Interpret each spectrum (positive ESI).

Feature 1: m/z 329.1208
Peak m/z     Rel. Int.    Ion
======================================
98.9847      47
149.0574     2            C7H10NaO2+ loss of C6H12O6
167.0683     5            C7H12NaO3+ loss of C6H10O5
174.9924     3
176.9892     2
203.0528     9            C6H12NaO6+ loss of C7H10O2
285.1309     3            C12H22NaO6+ loss of CO2
329.1207     100          C13H22NaO8+ (precursor)
-> Best ion formula, uncertain: C13H22NaO8+. Energy setting: 27.5.

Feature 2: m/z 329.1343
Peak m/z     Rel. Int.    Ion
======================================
61.0292      4
69.0343      11           C4H5O+
81.0341      4            C5H5O+
84.0450      5            C4H6NO+
85.0290      17           C4H5O2+
97.0290      7            C5H5O2+
98.9846      37
127.0392     5            C6H7O3+
139.0866     14           C7H11N2O+ loss of C7H10O6
149.0708     5            C8H9N2O+ loss of C6H12O6
167.0815     100          C8H11N2O2+ loss of C6H10O5
329.1323     19           C14H21N2O7+ (precursor)
-> Likely formula C14H20N2O7 ([M+H]+, ion C14H21N2O7+). Energy setting: 27.5.

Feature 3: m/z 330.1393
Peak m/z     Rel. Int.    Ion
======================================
55.0187      4            C3H3O+
57.0344      41           C3H5O+
61.0293      14           C2H5O2+
69.0343      37           C4H5O+
71.0136      7            C3H3O2+
71.0498      4            C4H7O+
73.0292      100          C3H5O2+
81.0341      4            C5H5O+
85.0291      78           C4H5O2+
97.0290      56           C5H5O2+
98.9847      40
109.0287     7            C6H5O2+
115.0393     56           C5H7O3+
127.0393     21           C6H7O3+
133.0498     23           C5H9O4+ loss of C6H15NO6
145.0495     28           C6H9O4+ loss of C5H15NO6
150.0762     6            C5H12NO4+ loss of C6H12O6
163.0602     23           C6H11O5+ loss of C5H13NO5
223.0603     7
241.0703     5            C11H13O6+ loss of H11NO4
259.0815     8            C11H15O7+ loss of H9NO3
295.1021     5            C11H19O9+ loss of H2O + NH3
-> Tentatively Glcp-(1<->1)-Xylp, OCC1OC(OC2OCC(O)C(O)C2O)C(O)C(O)C1O or a related isomer (C11H20O10, [M+NH4]+). Likely class: Organooxygen compounds. Energy setting: 27.5.
Candidates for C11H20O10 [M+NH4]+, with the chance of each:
- Vicianose, OC1COC(OCC2OC(O)C(O)C(O)C2O)C(O)C1O: 0.14
- Glcp-(1<->1)-Xylp, OCC1OC(OC2OCC(O)C(O)C2O)C(O)C(O)C1O: 0.07
- Galactose-beta-1,4-xylose, OCC1OC(OC2COC(O)C(O)C2O)C(O)C(O)C1O: 0.07
- sambubiose, OCC1OC(O)C(OC2OCC(O)C(O)C2O)C(O)C1O: 0.04
- beta-Gal-(1->3)-Ara, OCC1OC(OC2C(O)COC(O)C2O)C(O)C(O)C1O: 0.04
- not listed: 0.64

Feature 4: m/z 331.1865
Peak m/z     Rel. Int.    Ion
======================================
70.0660      17           C4H8N+
72.0816      100          C4H10N+
80.0502      5            C5H6N+
82.0659      4
98.9760      4
98.9847      17
134.0966     14           C9H12N+ loss of C6H15NO6
151.1231     66           C9H15N2+ loss of C6H12O6
-> Best ion formula, uncertain: C15H27N2O6+. Energy setting: 27.5.

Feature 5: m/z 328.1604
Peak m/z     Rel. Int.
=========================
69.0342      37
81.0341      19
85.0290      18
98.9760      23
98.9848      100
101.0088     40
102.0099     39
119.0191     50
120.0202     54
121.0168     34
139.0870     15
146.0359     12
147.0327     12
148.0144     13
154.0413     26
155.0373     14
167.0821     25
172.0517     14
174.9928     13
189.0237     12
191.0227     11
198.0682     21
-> Low-mass fragments fit 167.0821 C8H11N2O2+, 139.0870 C7H11N2O+, 85.0290 C4H5O2+, 81.0341 C5H5O+, 69.0342 C4H5O+. Energy setting: 27.5.

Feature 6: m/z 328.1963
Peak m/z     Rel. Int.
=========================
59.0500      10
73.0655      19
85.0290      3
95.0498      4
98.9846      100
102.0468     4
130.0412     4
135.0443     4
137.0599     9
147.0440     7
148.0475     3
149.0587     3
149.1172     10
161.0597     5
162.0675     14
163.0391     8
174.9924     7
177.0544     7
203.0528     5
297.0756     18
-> Low-mass fragments fit 149.1172 C7H17O3+, 73.0655 C4H9O+. Energy setting: 27.5.

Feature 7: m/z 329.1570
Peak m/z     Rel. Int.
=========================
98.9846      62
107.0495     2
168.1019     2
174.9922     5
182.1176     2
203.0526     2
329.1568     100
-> Tentative formulas, best first: C14H26NaO7+ 0.20. Energy setting: 27.5.

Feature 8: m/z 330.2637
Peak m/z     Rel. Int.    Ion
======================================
55.0551      16           C4H7+
67.0551      19           C5H7+
69.0707      14           C5H9+
71.0863      11           C5H11+
74.0608      7            C3H8NO+
79.0551      11           C6H7+
81.0706      16           C6H9+
83.0864      8            C6H11+
84.0450      10           C4H6NO+
87.0448      22           C4H7O2+
91.0548      9            C7H7+
93.0706      12           C7H9+
95.0862      14           C7H11+
98.9847      100
100.1127     31           C6H14N+
105.0703     8            C8H9+
107.0860     9            C8H11+
119.0858     7            C9H11+
120.0658     8            C4H10NO3+
130.0502     10           C5H8NO3+
148.0607     7            C5H10NO4+ loss of C13H26
195.1383     7
-> Best ion formula, uncertain: C18H36NO4+. Energy setting: 27.5.

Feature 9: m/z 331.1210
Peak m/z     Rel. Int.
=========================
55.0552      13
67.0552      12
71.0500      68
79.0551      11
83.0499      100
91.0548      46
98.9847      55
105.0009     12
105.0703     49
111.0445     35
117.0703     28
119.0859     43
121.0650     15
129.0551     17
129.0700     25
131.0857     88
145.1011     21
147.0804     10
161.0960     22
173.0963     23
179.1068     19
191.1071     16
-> Low-mass fragments fit 147.0804 C10H11O+, 145.1011 C11H13+, 131.0857 C10H11+, 129.0700 C10H9+, 129.0551 C6H9O3+, 121.0650 C8H9O+, 119.0859 C9H11+, 117.0703 C9H9+, 111.0445 C6H7O2+, 105.0703 C8H9+, 91.0548 C7H7+, 83.0499 C5H7O+. Often a marker: 91.0548 (benzyl or tropylium); isomers are possible. Energy setting: 27.5.

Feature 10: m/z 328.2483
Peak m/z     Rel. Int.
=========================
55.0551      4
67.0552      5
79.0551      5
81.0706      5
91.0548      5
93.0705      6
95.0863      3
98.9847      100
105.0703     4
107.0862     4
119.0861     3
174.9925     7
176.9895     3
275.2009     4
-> Likely formula C18H30O4 ([M+NH4]+, ion C18H34NO4+). Much of the strong signal is not assigned to this ion. Energy setting: 27.5.

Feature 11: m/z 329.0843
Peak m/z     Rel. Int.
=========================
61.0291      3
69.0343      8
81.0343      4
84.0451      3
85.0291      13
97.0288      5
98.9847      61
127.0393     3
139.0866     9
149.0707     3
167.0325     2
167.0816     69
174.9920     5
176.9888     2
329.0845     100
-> Low-mass fragments fit 167.0816 C8H11N2O2+, 139.0866 C7H11N2O+, 97.0288 C5H5O2+, 85.0291 C4H5O2+, 81.0343 C5H5O+. Energy setting: 27.5.

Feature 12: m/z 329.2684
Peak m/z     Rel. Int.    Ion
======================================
55.0551      44           C4H7+
57.0707      21           C4H9+
67.0550      43           C5H7+
69.0707      54           C5H9+
71.0862      15           C5H11+
79.0549      39           C6H7+
81.0705      51           C6H9+
83.0862      41           C6H11+
93.0704      43           C7H9+
95.0860      40           C7H11+
97.0653      21           C6H9O+
97.1017      25           C7H13+
98.9846      100
107.0859     31           C8H11+
109.1015     21           C8H13+
121.1014     62           C9H13+
123.1170     19           C9H15+
135.1169     44           C10H15+ loss of C9H22O4
149.1325     16           C11H17+ loss of C8H20O4
219.2107     58           C16H27+ loss of C3H10O4
237.2212     32           C16H29O+ loss of C3H8O3
311.2581     23           C19H35O3+ loss of H2O
-> Composition C19H37O4+; not identified further. Energy setting: 27.5.

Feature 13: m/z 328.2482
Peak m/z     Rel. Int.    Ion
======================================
55.0187      7            C3H3O+
55.0551      52           C4H7+
67.0551      16           C5H7+
69.0342      7            C4H5O+
69.0706      17           C5H9+
79.0549      26           C6H7+
81.0706      19           C6H9+
83.0497      7            C5H7O+
83.0862      33           C6H11+
91.0549      11           C7H7+
93.0704      10           C7H9+
95.0862      6            C7H11+
97.1017      64           C7H13+
98.9847      100
105.0703     12           C8H9+
107.0860     69           C8H11+
125.0963     51           C8H13O+
133.1011     9            C10H13+ loss of C8H21NO4
174.9924     8
189.1122     74           C9H17O4+ loss of C9H17N
257.1903     7            C18H25O+ loss of H9NO3
275.2006     50           C18H27O2+ loss of 2 H2O + NH3
-> Composition C18H34NO4+; not identified further. Energy setting: 27.5.

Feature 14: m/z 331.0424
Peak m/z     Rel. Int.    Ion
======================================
69.9886      11
95.0707      11
98.9846      100          H4O4P+
126.9829     14
158.9978     14
192.0410     12
299.0754     29
331.0407     29           C9H16O11P+ (precursor)
-> Best ion formula, uncertain: C9H16O11P+. Energy setting: 27.5.

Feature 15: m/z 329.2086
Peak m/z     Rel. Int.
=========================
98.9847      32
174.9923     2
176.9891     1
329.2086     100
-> Tentative formulas, best first: C19H30NaO3+ 0.11. Energy setting: 27.5.

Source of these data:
Species named by the depositors: Lygodium japonicum
Instrument: Q Exactive
Data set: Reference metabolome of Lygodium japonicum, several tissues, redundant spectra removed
